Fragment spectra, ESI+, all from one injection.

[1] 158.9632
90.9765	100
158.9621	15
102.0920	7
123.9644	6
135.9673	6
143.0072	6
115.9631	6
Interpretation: Reads as inorganic or metal-containing ion. (p = 0.80). It comes off at 13.3 min.

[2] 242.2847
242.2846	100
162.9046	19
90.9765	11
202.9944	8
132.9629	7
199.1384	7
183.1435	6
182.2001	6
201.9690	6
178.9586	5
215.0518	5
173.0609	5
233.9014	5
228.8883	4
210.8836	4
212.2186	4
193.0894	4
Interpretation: Ion formula probably C16H36N+. It comes off at 12.8 min.

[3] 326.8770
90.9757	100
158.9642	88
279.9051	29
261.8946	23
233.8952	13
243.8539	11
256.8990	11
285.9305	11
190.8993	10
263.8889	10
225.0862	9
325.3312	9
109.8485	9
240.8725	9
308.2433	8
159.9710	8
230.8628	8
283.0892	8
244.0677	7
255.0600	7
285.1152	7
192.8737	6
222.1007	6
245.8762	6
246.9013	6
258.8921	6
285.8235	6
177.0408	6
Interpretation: Reads as inorganic or metal-containing ion. A better scan would help confirm this. (p = 0.76). It comes off at 13.6 min.

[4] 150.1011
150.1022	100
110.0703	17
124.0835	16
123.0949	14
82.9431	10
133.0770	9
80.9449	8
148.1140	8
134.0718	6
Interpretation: Composition C8H12N3+; not identified further. A better scan would help confirm this. It comes off at 13.7 min.

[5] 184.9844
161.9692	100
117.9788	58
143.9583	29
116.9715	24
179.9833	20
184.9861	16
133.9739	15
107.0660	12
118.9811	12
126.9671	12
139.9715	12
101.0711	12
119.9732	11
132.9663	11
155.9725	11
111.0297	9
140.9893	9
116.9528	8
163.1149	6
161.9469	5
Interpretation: Reads as inorganic or metal-containing ion. (p = 0.80). It comes off at 12.7 min.

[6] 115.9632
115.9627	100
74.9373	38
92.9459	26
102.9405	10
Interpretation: Reads as inorganic or metal-containing ion. A better scan would help confirm this. (p = 0.76). It comes off at 12.6 min.

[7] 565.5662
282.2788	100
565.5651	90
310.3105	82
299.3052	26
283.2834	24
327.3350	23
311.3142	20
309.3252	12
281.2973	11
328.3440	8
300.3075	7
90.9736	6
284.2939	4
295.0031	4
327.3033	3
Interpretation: [M+H]+ of C36H72N2O2; probably N-[2-(hexadecanoylamino)ethyl]octadecanamide, CCCCCCCCCCCCCCCCCC(=O)NCCNC(=O)CCCCCCCCCCCCCCC or a near isomer. (p = 0.72). It comes off at 13.1 min.
Candidates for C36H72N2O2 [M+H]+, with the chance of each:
0.72 N-[2-(hexadecanoylamino)ethyl]octadecanamide, CCCCCCCCCCCCCCCCCC(=O)NCCNC(=O)CCCCCCCCCCCCCCC
0.28 something else
Annotated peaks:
m/z 281.2973 C18H37N2+
m/z 282.2788 C18H36NO+
m/z 299.3052 C18H39N2O+
m/z 309.3252 C20H41N2+
m/z 310.3105 C20H40NO+
m/z 327.3350 C20H43N2O+
m/z 565.5651 C36H73N2O2+ precursor

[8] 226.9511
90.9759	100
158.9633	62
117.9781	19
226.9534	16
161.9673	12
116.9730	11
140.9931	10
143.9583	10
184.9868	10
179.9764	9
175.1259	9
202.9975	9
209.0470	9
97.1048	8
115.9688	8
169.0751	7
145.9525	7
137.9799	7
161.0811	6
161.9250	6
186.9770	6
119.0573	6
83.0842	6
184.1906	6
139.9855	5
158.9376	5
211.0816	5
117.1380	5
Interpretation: Reads as inorganic or metal-containing ion. A better scan would help confirm this. (p = 0.78). It comes off at 13.6 min.

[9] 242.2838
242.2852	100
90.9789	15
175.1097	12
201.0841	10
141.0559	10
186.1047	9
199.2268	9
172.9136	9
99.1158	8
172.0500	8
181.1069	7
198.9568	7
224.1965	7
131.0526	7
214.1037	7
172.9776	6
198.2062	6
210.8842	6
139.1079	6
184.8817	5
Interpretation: Ion formula probably C16H36N+. It comes off at 13.6 min.

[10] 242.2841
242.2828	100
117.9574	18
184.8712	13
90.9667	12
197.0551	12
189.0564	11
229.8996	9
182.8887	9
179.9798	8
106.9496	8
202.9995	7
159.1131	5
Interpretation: Ion formula probably C16H36N+. It comes off at 13.2 min.

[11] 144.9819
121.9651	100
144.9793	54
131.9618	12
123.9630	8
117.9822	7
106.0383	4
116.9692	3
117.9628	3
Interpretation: Reads as inorganic or metal-containing ion. (p = 0.80). It comes off at 12.8 min.

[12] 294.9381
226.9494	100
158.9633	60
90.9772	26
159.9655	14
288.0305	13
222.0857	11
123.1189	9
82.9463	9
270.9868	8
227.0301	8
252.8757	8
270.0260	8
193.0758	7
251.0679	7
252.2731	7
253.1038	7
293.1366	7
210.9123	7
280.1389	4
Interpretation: Reads as inorganic or metal-containing ion. (p = 0.80). It comes off at 13.4 min.

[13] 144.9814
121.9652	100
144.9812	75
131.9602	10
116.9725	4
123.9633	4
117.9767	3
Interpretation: Reads as inorganic or metal-containing ion. (p = 0.80). It comes off at 13.4 min.

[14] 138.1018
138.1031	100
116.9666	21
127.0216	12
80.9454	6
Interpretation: Ion formula probably C7H12N3+. It comes off at 13.2 min.

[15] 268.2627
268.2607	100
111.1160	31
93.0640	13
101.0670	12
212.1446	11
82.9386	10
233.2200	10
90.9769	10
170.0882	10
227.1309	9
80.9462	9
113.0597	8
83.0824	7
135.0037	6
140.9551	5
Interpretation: Ion formula probably C17H34NO+. A better scan would help confirm this. It comes off at 13.7 min.

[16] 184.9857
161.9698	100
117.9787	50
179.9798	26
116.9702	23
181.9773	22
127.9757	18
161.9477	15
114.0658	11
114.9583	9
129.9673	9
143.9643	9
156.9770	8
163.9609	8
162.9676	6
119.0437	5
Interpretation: Reads as inorganic or metal-containing ion. (p = 0.80). It comes off at 13.3 min.

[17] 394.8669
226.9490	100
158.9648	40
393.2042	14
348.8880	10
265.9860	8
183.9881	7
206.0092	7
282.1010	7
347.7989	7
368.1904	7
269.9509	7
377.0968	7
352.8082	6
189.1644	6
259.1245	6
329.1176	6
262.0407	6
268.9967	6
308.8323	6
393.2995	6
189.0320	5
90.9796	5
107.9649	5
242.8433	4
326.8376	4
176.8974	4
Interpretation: Likely salt cluster ion: C3H7O8Cl2Na5K+. A better scan would help confirm this. (p = 0.93). It comes off at 13.7 min.

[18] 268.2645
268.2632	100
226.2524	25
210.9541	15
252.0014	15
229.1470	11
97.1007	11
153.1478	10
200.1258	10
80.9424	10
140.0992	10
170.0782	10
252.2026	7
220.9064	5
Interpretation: Ion formula probably C17H34NO+. A better scan would help confirm this. It comes off at 12.9 min.

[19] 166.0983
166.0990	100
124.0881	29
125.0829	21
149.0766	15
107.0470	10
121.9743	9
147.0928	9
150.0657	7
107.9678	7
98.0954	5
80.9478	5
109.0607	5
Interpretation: Ion formula probably C8H12N3O+. A better scan would help confirm this. It comes off at 13.3 min.

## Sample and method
Organism: Citrus sinensis
Acquired on: maXis 4G
Study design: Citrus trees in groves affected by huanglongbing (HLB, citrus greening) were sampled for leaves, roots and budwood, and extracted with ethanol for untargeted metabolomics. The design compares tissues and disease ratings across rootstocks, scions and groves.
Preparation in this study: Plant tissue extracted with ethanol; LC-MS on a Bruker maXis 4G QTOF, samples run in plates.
Strain: Ruby Red
Hlb disease rating: 4
Genotype: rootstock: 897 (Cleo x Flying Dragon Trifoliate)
Material: Leaf
Health: Sick
Project: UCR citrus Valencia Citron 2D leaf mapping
